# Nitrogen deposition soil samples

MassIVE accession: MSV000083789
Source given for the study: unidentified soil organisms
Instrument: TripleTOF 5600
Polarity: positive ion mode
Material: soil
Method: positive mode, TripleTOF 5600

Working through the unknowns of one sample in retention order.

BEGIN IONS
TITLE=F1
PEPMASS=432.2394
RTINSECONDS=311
46.070 6
83.052 2
93.070 8 C7H9+
105.069 100 C8H9+
121.064 54 C8H9O+
129.055 23 C6H9O3+
135.115 3
311.908 19
333.178 25
387.182 16 C22H27O6+
END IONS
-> Best ion formula, uncertain: C24H34NO6+. Confidence 0.85.

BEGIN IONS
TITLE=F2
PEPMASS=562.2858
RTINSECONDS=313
111.045 5 C6H7O2+
155.070 25 C8H11O3+
173.080 43 C8H13O4+
183.099 4
201.105 5
201.120 4
335.254 11
345.155 18 C16H25O8+
502.208 4
545.260 100 C26H41O12+
545.285 17
562.285 21 C26H44NO12+ (precursor)
END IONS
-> Best ion formula, uncertain: C26H44NO12+. Confidence 0.69.

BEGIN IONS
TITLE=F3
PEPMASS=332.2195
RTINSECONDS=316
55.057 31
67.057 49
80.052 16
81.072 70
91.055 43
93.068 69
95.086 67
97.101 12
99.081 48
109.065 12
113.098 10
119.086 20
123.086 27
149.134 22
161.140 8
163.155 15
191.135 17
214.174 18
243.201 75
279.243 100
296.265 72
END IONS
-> Ion formula C18H31NNaO3+; adduct and structure open. This ion alone may not settle the call.

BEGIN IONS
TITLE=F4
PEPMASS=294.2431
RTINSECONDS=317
43.020 16
55.023 16
55.057 18
67.056 60
69.071 14 C5H9+
77.038 13 C6H5+
79.055 36 C6H7+
81.071 40 C6H9+
91.055 69 C7H7+
93.070 44 C7H9+
95.084 33
97.066 22 C6H9O+
97.101 16 C7H13+
105.070 26 C8H9+
107.086 47 C8H11+
109.063 15
109.103 33 C8H13+
121.103 31 C9H13+
123.115 13
125.094 18
131.086 13 C10H11+
133.100 56 C10H13+
135.118 37 C10H15+
145.099 22
147.116 21 C11H15+
151.110 19
159.116 21 C12H15+
161.131 19
171.121 19
175.149 12 C13H19+
231.206 22
249.228 23
259.205 24 C18H27O+
276.233 15 C18H30NO+
277.214 100
294.243 30 C18H32NO2+ (precursor)
END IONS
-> C18H32NO2+; most likely C18H31NO2 as [M+H]+. No structure assigned. Confidence 0.72.

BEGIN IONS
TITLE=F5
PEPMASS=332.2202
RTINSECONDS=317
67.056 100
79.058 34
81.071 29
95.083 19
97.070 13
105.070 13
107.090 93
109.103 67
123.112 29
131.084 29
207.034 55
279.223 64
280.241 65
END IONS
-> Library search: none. No confident formula. By mass alone: 109.103 C8H13+, 81.071 C6H9+.

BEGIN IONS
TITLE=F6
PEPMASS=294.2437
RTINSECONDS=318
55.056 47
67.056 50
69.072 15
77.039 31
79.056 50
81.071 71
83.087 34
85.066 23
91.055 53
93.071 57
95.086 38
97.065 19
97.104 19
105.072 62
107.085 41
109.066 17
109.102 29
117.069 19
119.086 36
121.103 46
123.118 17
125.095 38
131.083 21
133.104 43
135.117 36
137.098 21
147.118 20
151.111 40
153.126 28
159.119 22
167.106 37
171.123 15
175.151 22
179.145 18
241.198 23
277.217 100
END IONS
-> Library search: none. Ranked ion formulas (unconfirmed): C18H32NO2+ (85% of fragment height). Under C18H32NO2+: fragments: 277.217 C18H29O2+, 179.145 C12H19O+, 167.106 C10H15O2+, 159.119 C12H15+, 151.111 C10H15O+, 147.118 C11H15+, 137.098 C9H13O+, 135.117 C10H15+, 125.095 C8H13O+, 123.118 C9H15+, 121.103 C9H13+, 119.086 C9H11+, 117.069 C9H9+, 109.102 C8H13+, 109.066 C7H9O+, 107.085 C8H11+, 105.072 C8H9+, 97.065 C6H9O+, 95.086 C7H11+, 93.071 C7H9+, 91.055 C7H7+, 85.066 C5H9O+, 83.087 C6H11+, 81.071 C6H9+, 79.056 C6H7+, 77.039 C6H5+. Neutral losses: NH3 to 277.217.

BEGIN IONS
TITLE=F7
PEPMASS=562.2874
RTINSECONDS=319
67.056 5
72.083 2
72.086 5
86.096 5
119.048 8
155.071 14 C8H11O3+
173.082 36 C8H13O4+
297.199 2
345.158 41 C16H25O8+
381.253 5
545.259 100 C26H41O12+
562.285 28 C26H44NO12+ (precursor)
END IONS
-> Best ion formula, uncertain: C26H44NO12+. Confidence 0.69.

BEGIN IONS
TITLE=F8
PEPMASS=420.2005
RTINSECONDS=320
69.036 3
80.049 2
91.053 7
93.069 4
111.045 5 C6H7O2+
119.050 100 C8H7O+
129.054 10 C6H9O3+
137.058 9
265.106 24 C14H17O5+
283.120 50 C14H19O6+
END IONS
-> C22H30NO7+; most likely C22H26O7 as [M+NH4]+. No structure assigned. Confidence 0.90.

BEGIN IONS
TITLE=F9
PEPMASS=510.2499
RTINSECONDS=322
105.069 6 C8H9+
107.050 93 C7H7O+
117.071 9 C9H9+
119.049 8 C8H7O+
131.060 7
133.067 16
135.079 3
145.064 77 C10H9O+
159.082 14 C11H11O+
163.077 100 C10H11O2+
181.085 31 C10H13O3+
193.085 67 C11H13O3+
249.092 9 C17H13O2+
251.107 32 C17H15O2+
343.155 16 C20H23O5+
418.185 23 C22H28NO7+
475.306 12
510.249 48 C29H36NO7+ (precursor)
END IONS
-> Ion formula C29H36NO7+; adduct and structure open. Class: Benzene and substituted derivatives. This scan alone may not settle the call. Confidence 0.96.

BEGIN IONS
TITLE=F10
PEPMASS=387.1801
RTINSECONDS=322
69.034 3
77.041 6
79.055 6 C6H7+
83.048 2
91.058 2
93.071 13 C7H9+
103.056 7 C8H7+
105.070 100 C8H9+
119.053 6
121.065 17 C8H9O+
END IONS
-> Tentatively Cc1ccc(C2OC3COC(c4ccc(C)cc4)OC3C(C(O)CO)O2)cc1 (C22H26O6, [M+H]+). Confidence 0.50.
Candidates for C22H26O6 [M+H]+, with the chance of each: 50% Cc1ccc(C2OC3COC(c4ccc(C)cc4)OC3C(C(O)CO)O2)cc1; 5% Cc1ccc(C2OCC(C3OC(c4ccc(C)cc4)OC3C(O)CO)O2)cc1; 4% Cc1ccc(C2OCC(C(O)C(O)C3COC(c4ccc(C)cc4)O3)O2)cc1; 41% something else

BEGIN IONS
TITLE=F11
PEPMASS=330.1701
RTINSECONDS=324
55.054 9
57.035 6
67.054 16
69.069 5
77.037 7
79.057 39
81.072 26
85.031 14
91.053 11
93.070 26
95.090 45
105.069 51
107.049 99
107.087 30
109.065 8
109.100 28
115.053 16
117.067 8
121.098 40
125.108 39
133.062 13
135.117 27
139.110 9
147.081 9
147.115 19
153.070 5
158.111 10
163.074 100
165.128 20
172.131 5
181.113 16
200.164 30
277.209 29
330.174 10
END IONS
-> Ion formula C19H24NO4+; adduct and structure open. This scan alone may not settle the call.

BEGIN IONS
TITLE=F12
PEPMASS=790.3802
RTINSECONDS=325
105.070 25 C8H9+
121.065 10 C8H9O+
147.065 3
267.124 13 C14H19O5+
281.102 3
369.172 3
387.180 100 C22H27O6+
404.206 25 C22H30NO6+
END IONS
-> C44H56NO12+; most likely C22H26O6 as [2M+NH4]+. No structure assigned. This ion alone may not settle the call. Confidence 0.85.

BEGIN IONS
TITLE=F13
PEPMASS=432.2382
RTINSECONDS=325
46.068 15
69.035 4 C4H5O+
85.030 2
93.071 6 C7H9+
99.044 3
105.070 100 C8H9+
111.045 3
119.052 4
121.065 35 C8H9O+
129.055 7 C6H9O3+
147.066 6 C6H11O4+
265.112 3
267.125 10 C14H19O5+
387.157 3
387.181 32 C22H27O6+
END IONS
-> Best ion formula, uncertain: C24H34NO6+. Confidence 0.85.

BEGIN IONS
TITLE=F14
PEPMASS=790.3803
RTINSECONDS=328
105.071 27 C8H9+
121.065 12 C8H9O+
129.056 2
147.066 5 C6H11O4+
267.124 18 C14H19O5+
281.104 5 C14H17O6+
369.171 5 C22H25O5+
387.180 100 C22H27O6+
388.185 5
404.207 25 C22H30NO6+
END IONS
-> C44H56NO12+; most likely C22H26O6 as [2M+NH4]+. No structure assigned. This ion alone may not settle the call. Confidence 0.85.

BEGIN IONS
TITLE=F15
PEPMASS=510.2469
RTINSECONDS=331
72.083 27
77.038 5 C6H5+
91.055 22 C7H7+
105.070 14 C8H9+
107.050 100 C7H7O+
119.049 23 C8H7O+
119.084 30
120.079 13
121.065 7 C8H9O+
121.087 23 C5H13O3+
124.091 25
133.065 92 C9H9O+
136.075 30
145.066 68 C10H9O+
147.046 7
159.082 38 C11H11O+
161.084 15
163.076 97 C10H11O2+
171.084 22
181.084 65
183.098 8
189.091 65 C12H13O2+
207.109 4
219.110 22
219.155 4
225.082 5
225.110 5
236.140 19
237.091 9 C16H13O2+
267.102 10 C17H15O3+
312.130 11
325.153 16
343.158 51
409.161 6
411.215 71 C25H31O5+
475.215 66 C29H31O6+
END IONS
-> Best ion formula, uncertain: C29H36NO7+. This scan alone may not settle the call. Confidence 0.83.

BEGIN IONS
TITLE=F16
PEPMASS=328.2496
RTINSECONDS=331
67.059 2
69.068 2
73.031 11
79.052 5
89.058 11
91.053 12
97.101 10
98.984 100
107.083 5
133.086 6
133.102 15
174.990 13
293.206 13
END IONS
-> Ion formula C18H34NO4+; adduct and structure open. This scan alone may not settle the call. Some main peaks are unassigned, so the spectrum may be mixed.
